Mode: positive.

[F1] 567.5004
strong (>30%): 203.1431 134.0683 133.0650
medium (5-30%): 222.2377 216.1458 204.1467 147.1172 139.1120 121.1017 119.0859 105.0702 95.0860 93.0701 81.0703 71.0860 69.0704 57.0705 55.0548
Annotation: Best ion formula, uncertain: C35H67O5+. Another ion of the same compound would help confirm this. Estimated probability 0.62. Elutes at 14.5 min.
Peaks:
- 203.1431 = C14H19O+
- 147.1172 = C11H15+
- 139.1120 = C9H15O+
- 133.0650 = C9H9O+
- 121.1017 = C9H13+
- 119.0859 = C9H11+
- 105.0702 = C8H9+
- 95.0860 = C7H11+
- 93.0701 = C7H9+
- 81.0703 = C6H9+
- 71.0860 = C5H11+
- 69.0704 = C5H9+
- 57.0705 = C4H9+
- 55.0548 = C4H7+

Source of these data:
Species named by the depositors: Cyanobacteria
Mass spectrometer: Q Exactive HF
Material: cell pellet
Setting: shaking flask culture
Extract: 80% methanol
Data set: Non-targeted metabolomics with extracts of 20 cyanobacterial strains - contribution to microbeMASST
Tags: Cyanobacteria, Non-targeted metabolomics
